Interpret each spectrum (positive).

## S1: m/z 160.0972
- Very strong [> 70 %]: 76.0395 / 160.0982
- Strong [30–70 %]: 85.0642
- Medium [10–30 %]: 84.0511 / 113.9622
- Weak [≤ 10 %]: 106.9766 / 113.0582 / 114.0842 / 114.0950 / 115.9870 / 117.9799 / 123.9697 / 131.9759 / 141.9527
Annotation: Mass differences fit C2H5NO2 to 85.0642. Ion C7H14NO3+, likely [M+H]+ of C7H13NO3; structure open. This scan alone may not settle the call. Observed at 1.7 min.

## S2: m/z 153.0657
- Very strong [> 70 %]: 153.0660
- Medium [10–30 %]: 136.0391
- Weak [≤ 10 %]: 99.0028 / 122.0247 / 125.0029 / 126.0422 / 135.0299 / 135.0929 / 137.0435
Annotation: Mass differences fit NH3 to 136.0391. [M+H]+ of C7H8N2O2; best candidate, uncertain: N1-Methyl-4-pyridone-3-carboxamide, Cn1ccc(=O)c(C(N)=O)c1. Observed at 0.7 min.
Ranked candidates for C7H8N2O2 [M+H]+: N1-Methyl-4-pyridone-3-carboxamide, Cn1ccc(=O)c(C(N)=O)c1 (61%); not listed (39%)

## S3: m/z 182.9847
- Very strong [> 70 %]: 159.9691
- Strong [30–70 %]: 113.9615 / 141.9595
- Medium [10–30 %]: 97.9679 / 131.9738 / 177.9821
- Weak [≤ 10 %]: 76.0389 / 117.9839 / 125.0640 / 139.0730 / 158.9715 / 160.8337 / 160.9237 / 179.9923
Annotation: Likely inorganic or metal-containing ion. Observed at 1.1 min.

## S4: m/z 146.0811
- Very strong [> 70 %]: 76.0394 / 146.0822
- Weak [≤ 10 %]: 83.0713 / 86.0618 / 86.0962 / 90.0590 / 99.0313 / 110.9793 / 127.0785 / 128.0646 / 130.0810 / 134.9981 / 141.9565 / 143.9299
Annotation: Ion C6H12NO3+, likely [M+H]+ of C6H11NO3; structure open. This scan alone may not settle the call. Observed at 0.8 min.
Ranked candidates for C6H11NO3 [M+H]+: N-Isobutyrylglycine, CC(C)C(=O)NCC(=O)O (8%); N-butyrylglycine, CCCC(=O)NCC(=O)O (7%); not listed (85%)

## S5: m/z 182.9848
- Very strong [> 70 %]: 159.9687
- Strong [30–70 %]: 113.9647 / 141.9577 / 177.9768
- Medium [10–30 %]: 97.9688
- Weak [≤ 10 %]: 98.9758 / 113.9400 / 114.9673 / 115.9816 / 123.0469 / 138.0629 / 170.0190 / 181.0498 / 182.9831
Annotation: Likely inorganic or metal-containing ion. Observed at 2.3 min.

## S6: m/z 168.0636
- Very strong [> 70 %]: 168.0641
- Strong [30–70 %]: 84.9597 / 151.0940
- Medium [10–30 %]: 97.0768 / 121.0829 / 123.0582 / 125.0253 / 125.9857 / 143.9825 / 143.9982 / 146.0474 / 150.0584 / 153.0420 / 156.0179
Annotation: Ion formula C6H11NNaO3+; adduct and structure open. Another ion of the same compound would help confirm this. Some main peaks are unassigned, so the spectrum may be mixed. Observed at 0.7 min.

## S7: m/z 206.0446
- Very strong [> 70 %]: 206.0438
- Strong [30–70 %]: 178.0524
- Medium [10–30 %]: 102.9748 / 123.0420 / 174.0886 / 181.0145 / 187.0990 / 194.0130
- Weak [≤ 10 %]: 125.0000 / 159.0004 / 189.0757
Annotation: Ion formula C10H8NO4+; adduct and structure open. This scan alone may not settle the call. Observed at 2.1 min.

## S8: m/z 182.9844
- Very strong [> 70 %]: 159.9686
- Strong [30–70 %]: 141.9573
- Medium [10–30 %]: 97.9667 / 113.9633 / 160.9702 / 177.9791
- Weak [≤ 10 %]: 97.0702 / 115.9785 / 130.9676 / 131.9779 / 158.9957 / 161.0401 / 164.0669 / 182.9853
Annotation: Likely inorganic or metal-containing ion. Observed at 1.7 min.

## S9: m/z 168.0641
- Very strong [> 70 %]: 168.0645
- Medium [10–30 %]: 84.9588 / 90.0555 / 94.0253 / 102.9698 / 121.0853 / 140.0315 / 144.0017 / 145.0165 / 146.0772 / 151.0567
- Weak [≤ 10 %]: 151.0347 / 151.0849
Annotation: Ion formula C6H11NNaO3+; adduct and structure open. Another ion of the same compound would help confirm this. Observed at 0.8 min.

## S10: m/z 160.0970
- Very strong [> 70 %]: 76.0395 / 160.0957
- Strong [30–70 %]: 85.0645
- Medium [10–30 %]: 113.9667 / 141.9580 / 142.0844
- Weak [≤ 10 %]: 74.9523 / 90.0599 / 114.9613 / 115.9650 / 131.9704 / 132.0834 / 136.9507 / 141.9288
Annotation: Mass differences fit C2H5NO2 to 85.0645. Ion C7H14NO3+, likely [M+H]+ of C7H13NO3; structure open. This scan alone may not settle the call. Observed at 1.7 min.

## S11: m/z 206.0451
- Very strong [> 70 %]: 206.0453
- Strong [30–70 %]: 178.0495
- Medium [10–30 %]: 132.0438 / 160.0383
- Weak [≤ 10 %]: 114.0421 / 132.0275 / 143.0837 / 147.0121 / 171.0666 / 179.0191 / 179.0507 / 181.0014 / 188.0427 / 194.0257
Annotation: Mass differences fit CO to 178.0495, CH2O2 to 160.0383, C2H2O3 to 132.0438. Ion C10H8NO4+, likely [M+H]+ of C10H7NO4; structure open. This scan alone may not settle the call. Observed at 2.3 min.
Ranked candidates for C10H7NO4 [M+H]+: xanthurenic acid, O=C(O)c1cc(O)c2cccc(O)c2n1 (35%); 6-hydroxykynurenic acid, O=C(O)c1cc(=O)c2cc(O)ccc2[nH]1 (5%); not listed (60%)

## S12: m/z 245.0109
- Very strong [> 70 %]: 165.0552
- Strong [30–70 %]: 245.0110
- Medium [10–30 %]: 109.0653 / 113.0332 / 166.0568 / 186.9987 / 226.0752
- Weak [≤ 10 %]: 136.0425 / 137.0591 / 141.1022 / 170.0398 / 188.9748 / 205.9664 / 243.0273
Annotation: Mass differences fit SO3 to 165.0552. Tentative formulas, best first: C9H9O6S+ 0.45. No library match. Observed at 1.6 min.

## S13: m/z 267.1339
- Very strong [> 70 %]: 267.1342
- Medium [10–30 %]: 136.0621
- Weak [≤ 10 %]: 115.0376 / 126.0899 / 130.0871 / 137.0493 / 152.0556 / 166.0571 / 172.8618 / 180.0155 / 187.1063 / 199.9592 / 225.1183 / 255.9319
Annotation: Ion C13H19N2O4+, likely [M+H]+ of C13H18N2O4; structure open. Likely class: Carboxylic acids and derivatives. This scan alone may not settle the call. Observed at 0.7 min.

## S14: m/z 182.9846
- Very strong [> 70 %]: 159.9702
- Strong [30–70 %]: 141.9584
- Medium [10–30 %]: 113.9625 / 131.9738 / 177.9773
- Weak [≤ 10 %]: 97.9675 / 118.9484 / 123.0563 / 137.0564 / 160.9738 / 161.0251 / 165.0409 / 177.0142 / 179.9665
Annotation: Likely inorganic or metal-containing ion. Observed at 2.2 min.

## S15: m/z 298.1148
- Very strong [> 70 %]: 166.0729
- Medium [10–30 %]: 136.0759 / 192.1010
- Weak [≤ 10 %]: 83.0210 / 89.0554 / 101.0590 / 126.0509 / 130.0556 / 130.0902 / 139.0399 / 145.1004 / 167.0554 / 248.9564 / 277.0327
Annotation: Mass differences fit C5H8O4 to 166.0729. Fragments: 167.0554 C6H7N4O2+, 166.0729 C6H8N5O+, 139.0399 C7H7O3+, 136.0759 C8H10NO+, 101.0590 C5H9O2+. Ion formula probably C11H16N5O5+. Likely class: Purine nucleosides. Observed at 1.0 min.

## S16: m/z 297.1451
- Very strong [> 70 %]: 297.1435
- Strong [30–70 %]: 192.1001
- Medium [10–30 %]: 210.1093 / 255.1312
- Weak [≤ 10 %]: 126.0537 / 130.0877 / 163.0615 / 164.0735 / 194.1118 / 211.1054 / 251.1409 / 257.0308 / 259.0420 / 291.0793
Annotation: Mass differences fit CH2O2 to 251.1409. Peaks explained: 251.1409 C13H19N2O3+, 126.0537 C6H8NO2+. Ion formula probably C14H21N2O5+. Observed at 2.0 min.

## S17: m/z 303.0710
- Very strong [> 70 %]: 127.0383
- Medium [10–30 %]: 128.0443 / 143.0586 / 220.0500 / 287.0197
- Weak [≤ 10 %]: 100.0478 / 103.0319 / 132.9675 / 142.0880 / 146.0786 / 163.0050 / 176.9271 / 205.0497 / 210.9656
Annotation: Ion formula probably C11H12N4NaO5+. Another ion of the same compound would help confirm this. Observed at 0.8 min.

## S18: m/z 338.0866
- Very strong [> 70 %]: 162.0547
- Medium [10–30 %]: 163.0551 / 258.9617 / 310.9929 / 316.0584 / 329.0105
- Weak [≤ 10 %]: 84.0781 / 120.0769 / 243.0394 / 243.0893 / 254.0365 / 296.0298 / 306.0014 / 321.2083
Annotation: Mass differences fit C6H8O6 to 162.0547. Tentative formulas, best first: C15H16NO8+ 0.53. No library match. Observed at 2.2 min.

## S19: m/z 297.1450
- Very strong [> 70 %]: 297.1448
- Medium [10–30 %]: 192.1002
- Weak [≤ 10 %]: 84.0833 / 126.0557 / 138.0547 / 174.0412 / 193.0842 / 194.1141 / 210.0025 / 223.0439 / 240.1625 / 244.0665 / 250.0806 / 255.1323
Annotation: Ion formula probably C14H21N2O5+. This spectrum alone may not be enough to confirm it. Observed at 1.9 min.

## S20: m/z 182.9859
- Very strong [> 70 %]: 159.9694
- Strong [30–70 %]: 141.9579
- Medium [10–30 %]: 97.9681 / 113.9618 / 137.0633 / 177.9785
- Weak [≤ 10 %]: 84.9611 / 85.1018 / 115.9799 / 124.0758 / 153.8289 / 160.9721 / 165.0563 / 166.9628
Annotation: Likely inorganic or metal-containing ion. Observed at 2.2 min.

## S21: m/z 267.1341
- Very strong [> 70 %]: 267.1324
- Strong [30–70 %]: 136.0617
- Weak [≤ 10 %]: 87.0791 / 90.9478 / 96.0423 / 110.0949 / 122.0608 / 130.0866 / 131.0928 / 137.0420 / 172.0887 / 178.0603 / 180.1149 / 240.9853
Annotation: Ion formula probably C13H19N2O4+. This scan alone may not settle the call. Observed at 0.7 min.

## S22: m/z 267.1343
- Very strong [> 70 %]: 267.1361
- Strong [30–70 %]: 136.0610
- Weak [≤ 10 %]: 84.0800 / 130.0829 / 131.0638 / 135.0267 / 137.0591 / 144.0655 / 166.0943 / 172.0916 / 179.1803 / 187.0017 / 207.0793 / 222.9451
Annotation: Ion formula probably C13H19N2O4+. This spectrum alone may not be enough to confirm it. Observed at 0.7 min.
Ranked candidates for C13H18N2O4 [M+H]+: H-Thr-Phe-OH, CC(O)C(N)C(=O)NC(Cc1ccccc1)C(=O)O (32%); not listed (68%)

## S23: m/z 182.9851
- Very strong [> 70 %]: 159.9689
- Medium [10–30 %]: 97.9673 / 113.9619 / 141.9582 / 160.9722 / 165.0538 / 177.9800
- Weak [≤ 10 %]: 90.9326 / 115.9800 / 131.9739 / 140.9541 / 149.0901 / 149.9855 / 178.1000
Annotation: Likely inorganic or metal-containing ion. Observed at 1.2 min.

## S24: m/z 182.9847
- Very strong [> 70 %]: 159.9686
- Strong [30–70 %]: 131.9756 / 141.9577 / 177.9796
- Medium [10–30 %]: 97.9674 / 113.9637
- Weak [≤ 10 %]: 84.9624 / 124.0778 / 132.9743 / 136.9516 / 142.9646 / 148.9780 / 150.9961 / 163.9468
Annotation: Likely inorganic or metal-containing ion. Observed at 1.1 min.

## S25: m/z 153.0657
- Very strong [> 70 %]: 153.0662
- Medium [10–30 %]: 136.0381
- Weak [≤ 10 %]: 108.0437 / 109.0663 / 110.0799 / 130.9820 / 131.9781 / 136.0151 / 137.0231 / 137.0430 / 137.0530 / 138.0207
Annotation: Mass differences fit NH3 to 136.0381. Main product ions: 136.0381 C7H6NO2+, 108.0437 C6H6NO+. [M+H]+ of C7H8N2O2; best candidate, uncertain: N1-Methyl-4-pyridone-3-carboxamide, Cn1ccc(=O)c(C(N)=O)c1. Observed at 0.7 min.

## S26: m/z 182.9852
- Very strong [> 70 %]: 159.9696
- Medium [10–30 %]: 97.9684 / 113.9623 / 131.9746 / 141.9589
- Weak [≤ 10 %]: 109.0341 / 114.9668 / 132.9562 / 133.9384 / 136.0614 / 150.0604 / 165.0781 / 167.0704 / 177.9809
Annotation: Likely inorganic or metal-containing ion. Observed at 1.7 min.

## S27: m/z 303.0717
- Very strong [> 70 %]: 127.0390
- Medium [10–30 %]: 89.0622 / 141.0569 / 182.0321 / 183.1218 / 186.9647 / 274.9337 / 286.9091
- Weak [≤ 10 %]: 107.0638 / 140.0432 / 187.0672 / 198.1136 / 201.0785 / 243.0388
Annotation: Ion formula probably C11H12N4NaO5+. Another ion of the same compound would help confirm this. Observed at 0.8 min.

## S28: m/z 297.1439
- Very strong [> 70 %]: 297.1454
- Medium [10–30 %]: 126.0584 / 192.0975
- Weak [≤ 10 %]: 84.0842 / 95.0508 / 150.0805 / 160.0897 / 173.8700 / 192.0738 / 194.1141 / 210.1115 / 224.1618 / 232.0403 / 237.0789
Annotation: Ion formula probably C14H21N2O5+. This spectrum alone may not be enough to confirm it. Observed at 1.8 min.

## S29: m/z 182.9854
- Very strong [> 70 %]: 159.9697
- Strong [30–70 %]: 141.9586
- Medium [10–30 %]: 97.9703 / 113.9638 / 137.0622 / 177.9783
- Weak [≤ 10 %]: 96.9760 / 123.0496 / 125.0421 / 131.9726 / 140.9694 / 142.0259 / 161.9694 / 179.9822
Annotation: Likely inorganic or metal-containing ion. Observed at 1.7 min.

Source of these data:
Source: Mus musculus
Mass spectrometer: Bruker impact HD (Q-TOF)
Preparation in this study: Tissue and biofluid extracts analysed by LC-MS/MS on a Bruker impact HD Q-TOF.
Material: urine
Time: embryonic day 17.5
Treatment: poly(I:C) (maternal immune stimulation)
Project: Maternal and fetal metabolites during MIA (mouse) E17.5
Tags: Microbiome, pregnancy, fetomaternal
